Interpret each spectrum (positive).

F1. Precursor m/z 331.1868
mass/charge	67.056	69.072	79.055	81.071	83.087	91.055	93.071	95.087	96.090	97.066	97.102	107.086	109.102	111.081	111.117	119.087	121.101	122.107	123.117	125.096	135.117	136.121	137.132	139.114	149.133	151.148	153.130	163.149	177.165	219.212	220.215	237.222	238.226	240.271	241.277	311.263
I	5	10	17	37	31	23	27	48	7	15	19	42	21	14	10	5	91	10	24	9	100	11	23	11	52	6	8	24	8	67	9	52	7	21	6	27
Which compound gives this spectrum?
Small ions: 163.149 C12H19+, 149.133 C11H17+, 139.114 C9H15O+, 135.117 C10H15+, 121.101 C9H13+, 111.117 C8H15+, 109.102 C8H13+, 107.086 C8H11+, 97.102 C7H13+, 97.066 C6H9O+, 95.087 C7H11+, 93.071 C7H9+, 91.055 C7H7+, 83.087 C6H11+, 81.071 C6H9+, 79.055 C6H7+. Formula: undetermined. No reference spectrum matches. Elutes at 7.4 min.

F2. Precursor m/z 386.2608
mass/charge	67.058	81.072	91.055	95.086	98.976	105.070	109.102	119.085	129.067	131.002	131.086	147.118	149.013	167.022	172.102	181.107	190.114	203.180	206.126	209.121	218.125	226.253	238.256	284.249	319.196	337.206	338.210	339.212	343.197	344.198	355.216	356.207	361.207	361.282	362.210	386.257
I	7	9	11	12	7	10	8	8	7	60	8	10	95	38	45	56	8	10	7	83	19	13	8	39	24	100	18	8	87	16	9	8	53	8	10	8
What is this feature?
Small ions: 147.118 C11H15+, 131.086 C10H11+, 109.102 C8H13+, 105.070 C8H9+, 95.086 C7H11+, 91.055 C7H7+. Formula: undetermined. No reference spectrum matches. Elutes at 7.6 min.

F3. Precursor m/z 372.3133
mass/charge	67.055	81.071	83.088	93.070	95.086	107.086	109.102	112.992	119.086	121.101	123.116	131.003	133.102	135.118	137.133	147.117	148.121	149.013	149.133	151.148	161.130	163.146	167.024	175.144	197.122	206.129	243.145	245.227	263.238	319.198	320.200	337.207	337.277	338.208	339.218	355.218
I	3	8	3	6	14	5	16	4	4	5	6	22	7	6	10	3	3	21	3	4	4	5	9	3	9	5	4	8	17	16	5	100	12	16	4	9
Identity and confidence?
Composition C21H42NO4+; not identified further. Some main peaks are unassigned, so the spectrum may be mixed. Elutes at 7.7 min.

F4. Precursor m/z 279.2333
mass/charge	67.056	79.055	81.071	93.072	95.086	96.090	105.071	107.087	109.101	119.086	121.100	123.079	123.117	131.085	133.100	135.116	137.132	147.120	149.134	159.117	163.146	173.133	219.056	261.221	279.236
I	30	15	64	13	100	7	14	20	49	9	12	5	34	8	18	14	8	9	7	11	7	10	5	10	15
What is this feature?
Probably FA 18:3, C18H30O2, as [M+H]+. (p = 0.81). Elutes at 7.7 min.
Peak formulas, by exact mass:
67.056 C5H7+
79.055 C6H7+
81.071 C6H9+
95.086 C7H11+
105.071 C8H9+
107.087 C8H11+
109.101 C8H13+
119.086 C9H11+
123.117 C9H15+
131.085 C10H11+
133.100 C10H13+
135.116 C10H15+
137.132 C10H17+
149.134 C11H17+
261.221 C18H29O+

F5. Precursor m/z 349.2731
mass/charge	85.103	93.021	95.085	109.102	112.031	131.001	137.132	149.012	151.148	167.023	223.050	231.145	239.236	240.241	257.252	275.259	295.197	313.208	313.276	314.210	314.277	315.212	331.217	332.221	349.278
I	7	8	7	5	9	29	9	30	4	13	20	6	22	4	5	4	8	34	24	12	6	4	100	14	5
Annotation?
Composition C20H38NaO3+; not identified further. This ion alone may not settle the call. Some main peaks are unassigned, so the spectrum may be mixed. Elutes at 7.9 min.

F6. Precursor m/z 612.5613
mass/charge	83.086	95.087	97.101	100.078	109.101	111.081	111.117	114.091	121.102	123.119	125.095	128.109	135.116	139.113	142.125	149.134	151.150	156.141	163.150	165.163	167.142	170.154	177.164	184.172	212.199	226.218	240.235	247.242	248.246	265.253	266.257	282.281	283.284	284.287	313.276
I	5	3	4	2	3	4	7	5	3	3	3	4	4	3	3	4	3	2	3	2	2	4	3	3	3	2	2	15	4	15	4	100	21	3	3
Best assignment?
Tentative composition C37H74NO5+. (p = 0.83). Elutes at 8.0 min.
Peak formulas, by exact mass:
83.086 C6H11+
97.101 C7H13+
111.117 C8H15+
135.116 C10H15+
170.154 C10H20NO+
247.242 C18H31+
265.253 C18H33O+
282.281 C18H36NO+

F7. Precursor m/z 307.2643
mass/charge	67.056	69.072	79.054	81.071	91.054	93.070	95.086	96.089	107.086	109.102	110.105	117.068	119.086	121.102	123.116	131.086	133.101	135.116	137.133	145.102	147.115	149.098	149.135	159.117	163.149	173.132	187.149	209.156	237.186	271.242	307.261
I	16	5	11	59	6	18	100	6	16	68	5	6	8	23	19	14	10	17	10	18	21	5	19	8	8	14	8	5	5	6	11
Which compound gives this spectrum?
Likely formula C20H34O2 ([M+H]+, ion C20H35O2+). Likely class: Fatty Acyls. (p = 0.94). Elutes at 8.3 min.
Peak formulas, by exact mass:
79.054 C6H7+
81.071 C6H9+
91.054 C7H7+
93.070 C7H9+
95.086 C7H11+
107.086 C8H11+
109.102 C8H13+
119.086 C9H11+
121.102 C9H13+
123.116 C9H15+
131.086 C10H11+
133.101 C10H13+
135.116 C10H15+
137.133 C10H17+
145.102 C11H13+
149.098 C10H13O+
159.117 C12H15+
163.149 C12H19+
209.156 C13H21O2+
237.186 C15H25O2+
271.242 C20H31+
307.261 C20H35O2+ (precursor)

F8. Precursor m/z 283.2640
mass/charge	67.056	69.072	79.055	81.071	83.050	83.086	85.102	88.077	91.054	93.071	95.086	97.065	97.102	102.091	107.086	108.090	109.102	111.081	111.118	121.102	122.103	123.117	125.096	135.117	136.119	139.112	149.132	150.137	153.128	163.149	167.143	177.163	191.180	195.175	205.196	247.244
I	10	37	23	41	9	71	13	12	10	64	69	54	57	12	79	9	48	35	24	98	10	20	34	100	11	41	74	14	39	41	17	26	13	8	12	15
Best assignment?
Likely formula C18H34O2 ([M+H]+, ion C18H35O2+). Likely class: Fatty Acyls. (p = 0.86). Elutes at 8.5 min.
Peak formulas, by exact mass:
67.056 C5H7+
79.055 C6H7+
81.071 C6H9+
83.050 C5H7O+
83.086 C6H11+
85.102 C6H13+
91.054 C7H7+
93.071 C7H9+
95.086 C7H11+
97.065 C6H9O+
97.102 C7H13+
107.086 C8H11+
109.102 C8H13+
111.081 C7H11O+
111.118 C8H15+
121.102 C9H13+
123.117 C9H15+
125.096 C8H13O+
135.117 C10H15+
139.112 C9H15O+
149.132 C11H17+
153.128 C10H17O+
167.143 C11H19O+
195.175 C13H23O+
205.196 C15H25+
247.244 C18H31+

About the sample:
Species: Mus musculus
Instrument: impact
Study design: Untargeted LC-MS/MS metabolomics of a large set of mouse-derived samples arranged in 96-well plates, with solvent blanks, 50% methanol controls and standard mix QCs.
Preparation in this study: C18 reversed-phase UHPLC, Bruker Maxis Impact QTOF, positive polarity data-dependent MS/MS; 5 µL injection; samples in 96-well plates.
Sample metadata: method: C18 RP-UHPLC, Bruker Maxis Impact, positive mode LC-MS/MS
